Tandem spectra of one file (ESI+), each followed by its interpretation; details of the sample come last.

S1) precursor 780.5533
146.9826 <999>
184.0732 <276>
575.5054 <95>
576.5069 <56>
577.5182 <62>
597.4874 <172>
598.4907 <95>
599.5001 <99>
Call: A weak lead: PC 34:2, C42H80NO8P, [M+Na]+. Confidence 0.58. Elutes at 34.9 min.
Assigned peaks: m/z 577.5182 C35H70NaO4+; m/z 575.5054 C37H67O4+; m/z 146.9826 C2H5NaO4P+

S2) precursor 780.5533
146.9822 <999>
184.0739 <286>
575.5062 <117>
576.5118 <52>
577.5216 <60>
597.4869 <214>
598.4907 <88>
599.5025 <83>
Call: Tentative composition C44H79NO8P+. Some main peaks are unassigned, so the spectrum may be mixed. Elutes at 35.4 min.

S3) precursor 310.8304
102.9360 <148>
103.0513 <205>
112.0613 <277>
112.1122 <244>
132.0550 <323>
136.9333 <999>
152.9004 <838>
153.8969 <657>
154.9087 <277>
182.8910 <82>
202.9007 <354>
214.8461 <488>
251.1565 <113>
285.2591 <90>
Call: Reads as inorganic or metal-containing ion. Confidence 0.65. Elutes at 2.6 min.

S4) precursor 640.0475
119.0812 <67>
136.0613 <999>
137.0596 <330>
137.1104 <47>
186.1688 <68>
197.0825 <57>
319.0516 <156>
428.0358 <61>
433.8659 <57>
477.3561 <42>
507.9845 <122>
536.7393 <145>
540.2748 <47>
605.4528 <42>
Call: Tentative composition C15H25N5O17P3+. Likely class: Purine nucleotides. Confidence 0.57. Elutes at 19.5 min.
Assigned peaks: m/z 507.9845 C13H13N5O11P3+; m/z 119.0812 C4H11N2O2+
Chance of each structure for C15H24N5O17P3 [M+H]+: ADP-ribose 2'-phosphate, Nc1ncnc2c1ncn2C1OC(COP(=O)(O)OP(=O)(O)OC2OC(CO)C(O)C2O)C(O)C1OP(=O)(O)O 5%; Nc1ncnc2c1ncn2C1OC(COP(=O)(O)OP(=O)(O)OCC2OC(O)C(O)C2O)C(O)C1OP(=O)(O)O 4%; ADP-ribose 1''-phosphate, Nc1ncnc2c1ncn2C1OC(COP(=O)(O)OP(=O)(O)OCC2OC(OP(=O)(O)O)C(O)C2O)C(O)C1O 3%; not listed 88%

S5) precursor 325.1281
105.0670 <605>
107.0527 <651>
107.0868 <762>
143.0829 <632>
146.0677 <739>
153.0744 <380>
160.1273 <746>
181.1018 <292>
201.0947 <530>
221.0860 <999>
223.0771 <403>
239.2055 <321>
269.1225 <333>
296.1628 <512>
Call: Tentative composition C16H21O7+. A better scan would help confirm this. Some main peaks are unassigned, so the spectrum may be mixed. Elutes at 35.4 min.

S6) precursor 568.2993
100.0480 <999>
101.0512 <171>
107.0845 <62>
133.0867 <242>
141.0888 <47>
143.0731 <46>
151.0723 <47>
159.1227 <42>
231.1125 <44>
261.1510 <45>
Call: Tentative composition C25H46NO13+. The call may need more than this one scan. Some main peaks are unassigned, so the spectrum may be mixed. Elutes at 37.5 min.

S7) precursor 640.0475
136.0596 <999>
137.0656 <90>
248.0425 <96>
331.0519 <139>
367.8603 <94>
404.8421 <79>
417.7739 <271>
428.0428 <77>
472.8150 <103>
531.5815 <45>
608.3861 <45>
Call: Tentative composition C15H25N5O17P3+. Likely class: Purine nucleotides. Confidence 0.57. Elutes at 41.4 min.
Assigned peaks: m/z 248.0425 C9H6N5O4+
Chance of each structure for C15H24N5O17P3 [M+H]+: ADP-ribose 2'-phosphate, Nc1ncnc2c1ncn2C1OC(COP(=O)(O)OP(=O)(O)OC2OC(CO)C(O)C2O)C(O)C1OP(=O)(O)O 13%; Nc1ncnc2c1ncn2C1OC(COP(=O)(O)OP(=O)(O)OCC2OC(O)C(O)C2O)C(O)C1OP(=O)(O)O 7%; ADP-ribose 1''-phosphate, Nc1ncnc2c1ncn2C1OC(COP(=O)(O)OP(=O)(O)OCC2OC(OP(=O)(O)O)C(O)C2O)C(O)C1O 7%; Nc1ncnc2c1ncn2C1OC(COP(=O)(O)OP(=O)(O)OCC(O)C(O)C(O)C=O)C(O)C1OP(=O)(O)O 4%; not listed 69%

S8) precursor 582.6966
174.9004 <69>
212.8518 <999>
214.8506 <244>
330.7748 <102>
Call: Reads as inorganic or metal-containing ion. Confidence 0.80. Elutes at 2.3 min.

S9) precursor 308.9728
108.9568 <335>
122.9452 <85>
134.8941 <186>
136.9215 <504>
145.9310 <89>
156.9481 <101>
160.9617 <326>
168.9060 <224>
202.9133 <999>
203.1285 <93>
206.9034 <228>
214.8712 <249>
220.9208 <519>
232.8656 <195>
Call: Reads as inorganic or metal-containing ion. Confidence 0.65. Elutes at 6.9 min.

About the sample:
MS platform: 6530 QTOF
Run type: blank
Data set: sildenafil 5 species in vitro 4 hours data.
MassIVE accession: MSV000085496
